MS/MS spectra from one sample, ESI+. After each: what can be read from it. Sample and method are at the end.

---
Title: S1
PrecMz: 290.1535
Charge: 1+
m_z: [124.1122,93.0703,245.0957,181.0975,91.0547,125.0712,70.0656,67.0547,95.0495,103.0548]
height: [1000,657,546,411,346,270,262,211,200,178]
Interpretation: Neutral losses: C2H7N to 245.0957. Candidate ion formulas, none certain: C12H24N3O3S+ 0.73. Top candidate: [M+H]+ of C12H23N3O3S. If C12H24N3O3S+: main product ions: 245.0957 C10H17N2O3S+, 181.0975 C9H13N2O2+, 125.0712 C6H9N2O+, 124.1122 C8H14N+, 103.0548 C8H7+, 95.0495 C6H7O+, 93.0703 C7H9+, 91.0547 C7H7+, 70.0656 C4H8N+, 67.0547 C5H7+. Retention 1.6 min. Collision energy 57.

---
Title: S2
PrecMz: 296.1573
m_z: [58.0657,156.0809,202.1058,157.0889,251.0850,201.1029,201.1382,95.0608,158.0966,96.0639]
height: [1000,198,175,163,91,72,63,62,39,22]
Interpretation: By mass alone: 95.0608 C5H7N2+, 58.0657 C3H8N+. The spectrum may be mixed. Retention 1.6 min. Collision energy 57.

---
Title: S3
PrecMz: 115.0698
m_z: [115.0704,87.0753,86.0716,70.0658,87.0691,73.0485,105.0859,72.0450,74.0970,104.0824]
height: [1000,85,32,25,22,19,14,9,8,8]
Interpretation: Ion formula C4H8N3O+; adduct and structure open. The selected precursor is its M+1 isotope peak. Retention 1.7 min. Collision energy 57.

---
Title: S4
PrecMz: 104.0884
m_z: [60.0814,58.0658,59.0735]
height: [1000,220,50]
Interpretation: Ion formula probably C5H12NO+. The selected precursor is its M+2 isotope peak. The spectrum may be mixed. Retention 1.8 min. Collision energy 57.

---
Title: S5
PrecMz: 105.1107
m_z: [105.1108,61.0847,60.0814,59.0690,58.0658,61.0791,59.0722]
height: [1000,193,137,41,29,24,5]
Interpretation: Ion formula C5H14NO+; adduct and structure open. The selected precursor is its M+1 isotope peak. Retention 1.8 min. Collision energy 57.

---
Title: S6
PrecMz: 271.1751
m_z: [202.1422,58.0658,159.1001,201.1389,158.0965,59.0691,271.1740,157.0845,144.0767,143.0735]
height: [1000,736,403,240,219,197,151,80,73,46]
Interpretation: Ion formula C15H20N5+; adduct and structure open. The selected precursor is its M+1 isotope peak. Retention 1.8 min. Collision energy 57.

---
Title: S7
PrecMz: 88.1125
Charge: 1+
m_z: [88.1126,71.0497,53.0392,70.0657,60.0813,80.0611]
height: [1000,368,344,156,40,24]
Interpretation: Neutral losses: C2H4 to 60.0813. By mass alone: 60.0813 C3H10N+. Retention 1.9 min. Collision energy 57.

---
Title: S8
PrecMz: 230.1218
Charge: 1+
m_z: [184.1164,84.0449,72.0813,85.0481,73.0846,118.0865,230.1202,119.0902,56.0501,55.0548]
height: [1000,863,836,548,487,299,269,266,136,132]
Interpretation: Ion formula C10H17N2O4+; adduct and structure open. Class: Carboxylic acids and derivatives. The selected precursor is its M+1 isotope peak. Retention 1.9 min. Collision energy 57.

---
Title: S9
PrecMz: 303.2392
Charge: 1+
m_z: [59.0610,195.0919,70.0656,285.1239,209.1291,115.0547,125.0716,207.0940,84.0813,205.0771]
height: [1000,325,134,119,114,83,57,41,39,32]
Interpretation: By mass alone: 70.0656 C4H8N+, 59.0610 C2H7N2+. Retention 2.0 min. Collision energy 57.

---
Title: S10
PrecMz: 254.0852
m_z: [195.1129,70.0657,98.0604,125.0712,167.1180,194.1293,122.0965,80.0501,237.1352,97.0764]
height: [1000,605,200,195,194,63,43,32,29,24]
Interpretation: By mass alone: 98.0604 C5H8NO+, 70.0657 C4H8N+. Possible markers: 70.0657 (proline immonium). The spectrum may be mixed. Retention 2.3 min. Collision energy 57.

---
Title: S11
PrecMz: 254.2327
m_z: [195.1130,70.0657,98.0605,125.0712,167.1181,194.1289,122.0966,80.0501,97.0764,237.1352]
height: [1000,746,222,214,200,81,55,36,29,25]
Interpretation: Unknown. The spectrum may be mixed. Retention 2.3 min. Collision energy 57.

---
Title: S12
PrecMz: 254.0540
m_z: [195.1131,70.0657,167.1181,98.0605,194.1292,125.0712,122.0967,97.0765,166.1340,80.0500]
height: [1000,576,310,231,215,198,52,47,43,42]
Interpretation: By mass alone: 98.0605 C5H8NO+, 70.0657 C4H8N+. Possible markers: 70.0657 (proline immonium). The spectrum may be mixed. Retention 2.3 min. Collision energy 57.

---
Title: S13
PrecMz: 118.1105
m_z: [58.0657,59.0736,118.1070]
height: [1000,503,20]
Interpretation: Reads as multiply charged ion. This ion alone may not settle the call. The spectrum may be mixed. Retention 2.4 min. Collision energy 57.

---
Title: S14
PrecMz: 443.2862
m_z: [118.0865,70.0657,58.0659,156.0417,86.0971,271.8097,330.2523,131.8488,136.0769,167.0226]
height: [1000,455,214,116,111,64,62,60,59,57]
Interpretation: By mass alone: 118.0865 C5H12NO2+, 86.0971 C5H12N+, 70.0657 C4H8N+. Possible markers: 70.0657 (proline immonium). Candidate ion formulas, none certain: C21H39N4O6+ 0.13. Retention 2.4 min. Collision energy 57.

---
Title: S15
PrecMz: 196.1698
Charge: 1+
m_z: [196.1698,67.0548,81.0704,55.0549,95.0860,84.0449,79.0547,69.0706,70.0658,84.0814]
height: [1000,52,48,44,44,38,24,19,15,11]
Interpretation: Ion C12H22NO+, likely [M+H]+ of C12H21NO; structure open. Retention 2.7 min. Collision energy 57.
Peak formulas, by exact mass: 55.0549 C4H7+ | 67.0548 C5H7+ | 69.0706 C5H9+ | 70.0658 C4H8N+ | 79.0547 C6H7+ | 81.0704 C6H9+ | 84.0449 C4H6NO+ | 84.0814 C5H10N+ | 95.0860 C7H11+ | 196.1698 precursor
Chance of each structure for C12H21NO [M+H]+: 0.16 5-[(E)-oct-1-enyl]pyrrolidin-2-one, CCCCCCC=CC1CCC(=O)N1 | 0.84 none of these

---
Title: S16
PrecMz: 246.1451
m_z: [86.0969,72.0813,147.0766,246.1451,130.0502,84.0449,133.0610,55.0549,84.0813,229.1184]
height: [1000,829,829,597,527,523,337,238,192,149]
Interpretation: Tentatively H-Val-Gln-OH, CC(C)C(N)C(=O)NC(CCC(N)=O)C(=O)O or a related isomer (C10H19N3O4, [M+H]+). Class: Carboxylic acids and derivatives. Retention 2.7 min. Collision energy 57.
Peak formulas, by exact mass: 55.0549 C4H7+ | 72.0813 C4H10N+ | 84.0449 C4H6NO+ | 84.0813 C5H10N+ | 86.0969 C5H12N+ | 130.0502 C5H8NO3+ | 133.0610 C4H9N2O3+ | 147.0766 C5H11N2O3+ (loss of C5H9NO) | 229.1184 C10H17N2O4+ (loss of NH3) | 246.1451 precursor
Chance of each structure for C10H19N3O4 [M+H]+: 0.59 H-Val-Gln-OH, CC(C)C(N)C(=O)NC(CCC(N)=O)C(=O)O | 0.41 none of these

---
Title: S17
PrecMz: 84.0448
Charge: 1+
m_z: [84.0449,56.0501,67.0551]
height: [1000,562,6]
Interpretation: Ion C4H6NO+, likely [M+H]+ of C4H5NO; structure open. Retention 2.8 min. Collision energy 57.
Peak formulas, by exact mass: 56.0501 C3H6N+ (loss of CO) | 84.0449 precursor

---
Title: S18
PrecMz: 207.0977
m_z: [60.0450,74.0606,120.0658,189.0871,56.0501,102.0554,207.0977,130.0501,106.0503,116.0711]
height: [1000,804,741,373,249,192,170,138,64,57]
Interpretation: Likely Serinylthreonine, CC(O)C(NC(=O)C(N)CO)C(=O)O or a close isomer (C7H14N2O5, [M+H]+). Class: Carboxylic acids and derivatives. Retention 2.9 min. Collision energy 57.
Peak formulas, by exact mass: 56.0501 C3H6N+ | 60.0450 C2H6NO+ | 74.0606 C3H8NO+ | 102.0554 C4H8NO2+ | 106.0503 C3H8NO3+ | 116.0711 C5H10NO2+ (loss of C2H5NO3) | 120.0658 C4H10NO3+ (loss of C3H5NO2) | 130.0501 C5H8NO3+ (loss of C2H7NO2) | 189.0871 C7H13N2O4+ (loss of H2O) | 207.0977 precursor
Chance of each structure for C7H14N2O5 [M+H]+: 0.71 Serinylthreonine, CC(O)C(NC(=O)C(N)CO)C(=O)O | 0.29 none of these

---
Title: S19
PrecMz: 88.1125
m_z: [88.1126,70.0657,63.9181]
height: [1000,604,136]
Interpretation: Ion formula C5H14N+; adduct and structure open. This scan alone may not settle the call. Retention 3.5 min. Collision energy 57.

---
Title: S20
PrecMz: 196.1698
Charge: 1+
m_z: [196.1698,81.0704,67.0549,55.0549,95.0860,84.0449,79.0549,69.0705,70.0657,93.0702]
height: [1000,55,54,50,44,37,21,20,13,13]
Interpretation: Ion C12H22NO+, likely [M+H]+ of C12H21NO; structure open. Retention 3.7 min. Collision energy 57.
Peak formulas, by exact mass: 55.0549 C4H7+ | 67.0549 C5H7+ | 69.0705 C5H9+ | 70.0657 C4H8N+ | 79.0549 C6H7+ | 81.0704 C6H9+ | 84.0449 C4H6NO+ | 93.0702 C7H9+ | 95.0860 C7H11+ | 196.1698 precursor
Chance of each structure for C12H21NO [M+H]+: 0.17 5-[(E)-oct-1-enyl]pyrrolidin-2-one, CCCCCCC=CC1CCC(=O)N1 | 0.83 none of these

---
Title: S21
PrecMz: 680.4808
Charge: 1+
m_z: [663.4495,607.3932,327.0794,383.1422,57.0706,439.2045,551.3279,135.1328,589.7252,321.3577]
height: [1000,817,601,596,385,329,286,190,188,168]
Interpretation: Ion formula probably C42H67NO4P+. Class: Organic phosphoric acids and derivatives. Retention 3.7 min. Collision energy 57.
Peak formulas, by exact mass: 57.0706 C4H9+ | 327.0794 C18H16O4P+ | 383.1422 C22H24O4P+ | 439.2045 C26H32O4P+ | 607.3932 C38H56O4P+ (loss of C4H11N)
Chance of each structure for C42H63O4P [M+NH4]+: 0.19 Tris(2,4-di-tert-butylphenyl)phosphate, CC(C)(C)c1ccc(OP(=O)(Oc2ccc(C(C)(C)C)cc2C(C)(C)C)Oc2ccc(C(C)(C)C)cc2C(C)(C)C)c(C(C)(C)C)c1 | 0.04 tris[4-(2,4,4-trimethylpentan-2-yl)phenyl] phosphate, CC(C)(C)CC(C)(C)c1ccc(OP(=O)(Oc2ccc(C(C)(C)CC(C)(C)C)cc2)Oc2ccc(C(C)(C)CC(C)(C)C)cc2)cc1 | 0.03 tris(3,5-ditert-butylphenyl) phosphate, CC(C)(C)c1cc(OP(=O)(Oc2cc(C(C)(C)C)cc(C(C)(C)C)c2)Oc2cc(C(C)(C)C)cc(C(C)(C)C)c2)cc(C(C)(C)C)c1 | 0.74 none of these

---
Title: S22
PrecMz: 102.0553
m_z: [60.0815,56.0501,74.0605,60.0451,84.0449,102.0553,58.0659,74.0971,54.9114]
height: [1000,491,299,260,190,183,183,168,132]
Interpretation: Ion formula C4H8NO2+; adduct and structure open. May be an in-source fragment. The spectrum may be mixed. Retention 3.7 min. Collision energy 57.
Peak formulas, by exact mass: 56.0501 C3H6N+ (loss of CH2O2) | 58.0659 C3H8N+ (loss of CO2) | 60.0451 C2H6NO+ (loss of C2H2O) | 74.0605 C3H8NO+ (loss of CO) | 84.0449 C4H6NO+ (loss of H2O) | 102.0553 precursor

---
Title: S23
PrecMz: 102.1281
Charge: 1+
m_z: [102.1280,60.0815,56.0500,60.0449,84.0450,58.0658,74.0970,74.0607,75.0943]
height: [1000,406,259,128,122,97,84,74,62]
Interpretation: Ion formula C6H16N+; adduct and structure open. Retention 3.8 min. Collision energy 57.

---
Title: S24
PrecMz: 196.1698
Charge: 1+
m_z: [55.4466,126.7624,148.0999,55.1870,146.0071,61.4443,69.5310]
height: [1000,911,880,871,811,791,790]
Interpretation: Ion formula probably C12H22NO+. This scan alone may not settle the call. Some main peaks are unassigned, so the spectrum may be mixed. Retention 3.8 min. Collision energy 57.

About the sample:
Mass spectrometer: Thermo Q Exactive HF hybrid Orbitrap
Sample: run type: pooled QC; material: Media; factor: Pool; sample source: bacterial growth media; chromatography: HILIC; ACQUITY UPLC BEH Amide (150 x 2.1mm,1.7um)
Title: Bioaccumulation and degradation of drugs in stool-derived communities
